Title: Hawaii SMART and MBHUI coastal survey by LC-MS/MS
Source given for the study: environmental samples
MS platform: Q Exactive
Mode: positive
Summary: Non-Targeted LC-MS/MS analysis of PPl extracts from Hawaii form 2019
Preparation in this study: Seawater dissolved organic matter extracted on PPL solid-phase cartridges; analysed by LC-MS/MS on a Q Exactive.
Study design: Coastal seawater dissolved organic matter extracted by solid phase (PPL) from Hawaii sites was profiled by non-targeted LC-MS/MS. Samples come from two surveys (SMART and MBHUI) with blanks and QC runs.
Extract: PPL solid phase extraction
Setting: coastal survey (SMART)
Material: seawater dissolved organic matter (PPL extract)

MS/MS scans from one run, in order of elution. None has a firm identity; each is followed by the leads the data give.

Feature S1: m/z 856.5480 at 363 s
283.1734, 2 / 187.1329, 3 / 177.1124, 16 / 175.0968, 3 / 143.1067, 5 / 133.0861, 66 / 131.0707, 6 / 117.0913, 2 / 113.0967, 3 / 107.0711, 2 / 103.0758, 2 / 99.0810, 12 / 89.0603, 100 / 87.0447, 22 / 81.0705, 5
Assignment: Ion formula probably C38H82NO19+.
Chance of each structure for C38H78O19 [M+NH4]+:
  8% CCC(CO)(COCCOCCOCCOCCOCCOCCOCCOCCO)COCCOCCOCCOCCOCCOCCOCCOCCO (in silico)
  4% OCCOCCOCCOCCOCCOCCOCCOCCOCCCCOCCOCCOCCOCCOCCOCCOCCOCCOCCO
  88% something else

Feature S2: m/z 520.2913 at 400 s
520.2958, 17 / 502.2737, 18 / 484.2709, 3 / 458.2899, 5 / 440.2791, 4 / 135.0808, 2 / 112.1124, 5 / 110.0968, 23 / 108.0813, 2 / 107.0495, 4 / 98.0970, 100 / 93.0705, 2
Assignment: Ion formula probably C28H42NO8+. Another ion of the same compound would help confirm this.

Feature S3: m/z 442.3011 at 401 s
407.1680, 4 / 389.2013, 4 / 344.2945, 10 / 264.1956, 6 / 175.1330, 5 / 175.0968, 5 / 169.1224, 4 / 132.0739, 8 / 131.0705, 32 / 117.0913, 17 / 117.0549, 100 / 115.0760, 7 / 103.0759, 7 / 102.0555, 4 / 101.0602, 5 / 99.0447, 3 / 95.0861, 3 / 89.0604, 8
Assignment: C20H44NO9+; most likely C20H40O9 as [M+NH4]+. No structure assigned.

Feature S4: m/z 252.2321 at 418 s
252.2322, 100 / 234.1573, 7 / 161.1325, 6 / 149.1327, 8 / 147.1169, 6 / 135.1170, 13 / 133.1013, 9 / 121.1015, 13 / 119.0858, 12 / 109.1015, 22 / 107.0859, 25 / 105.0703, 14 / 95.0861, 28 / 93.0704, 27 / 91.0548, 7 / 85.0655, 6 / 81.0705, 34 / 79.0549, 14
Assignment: C16H30NO+; most likely C16H29NO as [M+H]+. No structure assigned.

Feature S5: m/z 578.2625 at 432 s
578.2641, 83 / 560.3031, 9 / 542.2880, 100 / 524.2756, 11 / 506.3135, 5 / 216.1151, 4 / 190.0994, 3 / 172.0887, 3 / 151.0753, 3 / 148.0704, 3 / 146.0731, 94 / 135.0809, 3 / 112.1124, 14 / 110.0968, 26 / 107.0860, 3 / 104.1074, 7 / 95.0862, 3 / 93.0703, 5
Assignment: Neutral losses: HCl to 542.2880. Small ions: 112.1124 C7H14N+, 110.0968 C7H12N+, 104.1074 C5H14NO+.

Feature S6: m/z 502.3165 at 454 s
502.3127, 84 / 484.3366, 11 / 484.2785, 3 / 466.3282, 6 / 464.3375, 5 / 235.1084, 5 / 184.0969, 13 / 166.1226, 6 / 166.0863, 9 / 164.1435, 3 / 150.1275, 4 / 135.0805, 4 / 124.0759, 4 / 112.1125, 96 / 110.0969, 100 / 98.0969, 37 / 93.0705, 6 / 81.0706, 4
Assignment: Small ions: 166.1226 C10H16NO+, 112.1125 C7H14N+, 110.0969 C7H12N+, 98.0969 C6H12N+, 93.0705 C7H9+. Formula candidates: C29H44NO6+, score 0.88.

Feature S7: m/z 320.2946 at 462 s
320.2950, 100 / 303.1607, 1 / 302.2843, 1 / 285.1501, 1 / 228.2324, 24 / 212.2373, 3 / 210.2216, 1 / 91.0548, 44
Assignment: C21H38NO+; most likely C21H38NO as [M]+. No structure assigned. Class: Benzene and substituted derivatives.
Chance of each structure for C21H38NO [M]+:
  30% benzyl-(12-hydroxydodecyl)-dimethylazanium, C[N+](C)(CCCCCCCCCCCCO)Cc1ccccc1
  12% benzyl-(2-hydroxydodecyl)-dimethylazanium, CCCCCCCCCCC(O)C[N+](C)(C)Cc1ccccc1
  10% benzyl-(11-hydroxydodecyl)-dimethylazanium, CC(O)CCCCCCCCCC[N+](C)(C)Cc1ccccc1
  48% something else

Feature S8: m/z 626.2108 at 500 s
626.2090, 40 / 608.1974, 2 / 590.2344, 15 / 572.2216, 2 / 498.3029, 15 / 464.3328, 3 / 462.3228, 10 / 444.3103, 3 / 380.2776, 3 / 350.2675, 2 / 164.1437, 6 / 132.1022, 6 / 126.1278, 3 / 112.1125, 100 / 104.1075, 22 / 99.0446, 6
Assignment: Neutral losses: HCl to 590.2344. Small ions: 164.1437 C11H18N+, 132.1022 C6H14NO2+, 112.1125 C7H14N+, 104.1075 C5H14NO+, 99.0446 C5H7O2+. Commonly read as 104.1075 (choline), though other structures fit.

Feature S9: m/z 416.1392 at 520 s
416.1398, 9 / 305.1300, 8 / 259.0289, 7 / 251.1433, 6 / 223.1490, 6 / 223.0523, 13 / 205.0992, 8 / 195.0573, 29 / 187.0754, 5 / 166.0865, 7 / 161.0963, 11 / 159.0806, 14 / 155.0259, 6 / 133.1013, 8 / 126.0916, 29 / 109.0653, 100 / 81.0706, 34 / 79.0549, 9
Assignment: Ion formula probably C20H28Cl2NO4+.

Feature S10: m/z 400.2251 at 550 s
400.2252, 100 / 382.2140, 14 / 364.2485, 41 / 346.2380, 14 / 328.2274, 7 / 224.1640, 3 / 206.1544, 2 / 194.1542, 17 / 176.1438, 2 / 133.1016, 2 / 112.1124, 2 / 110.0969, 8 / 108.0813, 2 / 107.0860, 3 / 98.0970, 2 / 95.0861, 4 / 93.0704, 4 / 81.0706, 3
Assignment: Neutral losses: HCl to 364.2485. Small ions: 112.1124 C7H14N+, 110.0969 C7H12N+, 108.0813 C7H10N+, 107.0860 C8H11+, 95.0861 C7H11+, 93.0704 C7H9+.

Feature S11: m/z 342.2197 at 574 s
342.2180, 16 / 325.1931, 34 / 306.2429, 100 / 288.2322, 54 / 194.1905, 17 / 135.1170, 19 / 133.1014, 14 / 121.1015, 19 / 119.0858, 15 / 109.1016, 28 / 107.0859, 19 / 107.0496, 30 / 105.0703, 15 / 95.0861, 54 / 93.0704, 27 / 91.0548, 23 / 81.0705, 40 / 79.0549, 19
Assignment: Neutral losses: NH3 to 325.1931, HCl to 306.2429. Ion formula probably C19H33ClNO2+.

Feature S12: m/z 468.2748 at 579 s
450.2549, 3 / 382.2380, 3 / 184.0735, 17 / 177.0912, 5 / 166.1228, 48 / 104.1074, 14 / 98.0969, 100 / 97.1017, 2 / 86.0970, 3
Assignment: Small ions: 166.1228 C10H16NO+, 104.1074 C5H14NO+, 98.0969 C6H12N+. Formula candidates: C28H38NO5+, score 0.88.

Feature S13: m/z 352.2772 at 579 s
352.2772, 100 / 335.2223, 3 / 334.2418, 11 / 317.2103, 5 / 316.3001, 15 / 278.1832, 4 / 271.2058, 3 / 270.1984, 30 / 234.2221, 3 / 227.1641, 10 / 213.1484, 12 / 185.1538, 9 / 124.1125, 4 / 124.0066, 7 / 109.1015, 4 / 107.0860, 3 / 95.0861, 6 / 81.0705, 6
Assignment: Neutral losses: HCl to 316.3001. Small ions: 124.1125 C8H14N+, 109.1015 C8H13+, 107.0860 C8H11+, 95.0861 C7H11+, 81.0705 C6H9+.

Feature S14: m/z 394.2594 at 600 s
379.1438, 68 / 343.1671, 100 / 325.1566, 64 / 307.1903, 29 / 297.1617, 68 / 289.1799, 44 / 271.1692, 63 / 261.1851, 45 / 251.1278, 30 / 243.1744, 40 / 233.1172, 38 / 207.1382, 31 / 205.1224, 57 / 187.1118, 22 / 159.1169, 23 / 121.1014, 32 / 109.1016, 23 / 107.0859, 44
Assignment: Ion formula probably C22H36NO5+.

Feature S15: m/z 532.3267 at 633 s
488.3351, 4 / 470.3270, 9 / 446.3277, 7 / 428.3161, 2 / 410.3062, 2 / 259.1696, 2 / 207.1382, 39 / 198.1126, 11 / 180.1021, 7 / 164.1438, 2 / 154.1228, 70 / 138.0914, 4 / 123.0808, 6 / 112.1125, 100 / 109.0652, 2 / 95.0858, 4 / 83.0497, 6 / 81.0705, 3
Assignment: Small ions: 154.1228 C9H16NO+, 123.0808 C8H11O+, 112.1125 C7H14N+, 83.0497 C5H7O+. Formula candidates: C30H46NO7+, score 0.80.

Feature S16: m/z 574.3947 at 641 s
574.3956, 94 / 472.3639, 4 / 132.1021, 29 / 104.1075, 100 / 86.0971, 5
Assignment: Small ions: 132.1021 C6H14NO2+, 104.1075 C5H14NO+, 86.0971 C5H12N+. Commonly read as 104.1075 (choline), though other structures fit. Formula candidates: C30H56NO9+, score 0.75.

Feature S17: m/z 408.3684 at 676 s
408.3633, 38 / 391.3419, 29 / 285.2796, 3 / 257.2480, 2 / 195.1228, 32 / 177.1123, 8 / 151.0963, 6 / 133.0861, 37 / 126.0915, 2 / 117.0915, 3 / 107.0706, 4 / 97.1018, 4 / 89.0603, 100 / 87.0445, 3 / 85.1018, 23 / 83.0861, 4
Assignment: Neutral losses: NH3 to 391.3419. [M+NH4]+ of C22H46O5; a weak lead is 2-[2-[2-(2-tetradecoxyethoxy)ethoxy]ethoxy]ethanol, CCCCCCCCCCCCCCOCCOCCOCCOCCO or something close to it. Class: Organooxygen compounds.
Chance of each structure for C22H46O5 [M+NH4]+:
  69% 2-[2-[2-(2-tetradecoxyethoxy)ethoxy]ethoxy]ethanol, CCCCCCCCCCCCCCOCCOCCOCCOCCO
  31% something else

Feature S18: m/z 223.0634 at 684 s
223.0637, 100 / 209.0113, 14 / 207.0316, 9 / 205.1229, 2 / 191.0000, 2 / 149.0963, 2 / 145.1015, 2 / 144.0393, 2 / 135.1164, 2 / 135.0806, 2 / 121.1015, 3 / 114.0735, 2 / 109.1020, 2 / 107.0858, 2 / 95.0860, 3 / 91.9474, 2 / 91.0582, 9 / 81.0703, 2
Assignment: Small ions: 135.0806 C9H11O+, 107.0858 C8H11+, 95.0860 C7H11+, 81.0703 C6H9+.

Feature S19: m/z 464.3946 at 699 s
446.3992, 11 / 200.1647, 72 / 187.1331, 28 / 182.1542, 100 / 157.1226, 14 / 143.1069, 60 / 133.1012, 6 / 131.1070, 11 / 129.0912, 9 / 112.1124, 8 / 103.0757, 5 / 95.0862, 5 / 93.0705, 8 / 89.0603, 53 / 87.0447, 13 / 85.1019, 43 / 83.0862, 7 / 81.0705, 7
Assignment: Ion formula probably C25H54NO6+.

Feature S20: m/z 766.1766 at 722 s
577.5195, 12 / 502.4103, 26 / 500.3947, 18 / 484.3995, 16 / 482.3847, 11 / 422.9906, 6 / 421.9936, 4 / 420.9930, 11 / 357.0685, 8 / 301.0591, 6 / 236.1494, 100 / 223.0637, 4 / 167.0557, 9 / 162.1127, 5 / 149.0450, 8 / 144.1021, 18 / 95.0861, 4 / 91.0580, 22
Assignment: Small ions: 149.0450 C5H9O5+, 144.1021 C7H14NO2+.

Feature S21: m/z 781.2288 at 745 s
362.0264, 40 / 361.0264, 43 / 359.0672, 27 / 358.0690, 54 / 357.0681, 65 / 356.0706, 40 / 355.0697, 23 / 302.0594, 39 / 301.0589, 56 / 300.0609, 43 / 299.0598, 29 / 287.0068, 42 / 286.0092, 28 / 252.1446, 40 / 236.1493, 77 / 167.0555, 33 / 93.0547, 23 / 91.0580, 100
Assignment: Small ions: 93.0547 C3H9O3+.

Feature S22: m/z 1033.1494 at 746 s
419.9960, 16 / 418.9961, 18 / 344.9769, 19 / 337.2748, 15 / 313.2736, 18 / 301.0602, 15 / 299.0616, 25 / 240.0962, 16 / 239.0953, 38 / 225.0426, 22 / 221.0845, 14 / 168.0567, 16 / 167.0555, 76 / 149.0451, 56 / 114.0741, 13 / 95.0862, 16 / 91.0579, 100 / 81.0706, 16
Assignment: Small ions: 149.0451 C5H9O5+, 95.0862 C7H11+, 81.0706 C6H9+.

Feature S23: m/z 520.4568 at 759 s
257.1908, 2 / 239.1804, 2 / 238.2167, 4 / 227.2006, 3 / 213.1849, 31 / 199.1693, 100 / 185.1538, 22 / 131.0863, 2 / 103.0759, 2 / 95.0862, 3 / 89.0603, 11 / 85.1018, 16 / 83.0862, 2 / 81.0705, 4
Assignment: Small ions: 89.0603 C4H9O2+, 85.1018 C6H13+. Formula candidates: C29H62NO6+, score 0.75. The first would be C29H58O6 as [M+NH4]+.

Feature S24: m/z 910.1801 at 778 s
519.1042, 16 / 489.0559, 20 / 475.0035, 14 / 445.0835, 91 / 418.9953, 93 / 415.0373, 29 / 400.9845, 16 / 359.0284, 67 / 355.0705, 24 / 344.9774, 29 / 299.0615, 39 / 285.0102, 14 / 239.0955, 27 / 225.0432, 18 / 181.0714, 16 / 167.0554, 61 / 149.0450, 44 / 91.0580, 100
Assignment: Small ions: 149.0450 C5H9O5+.
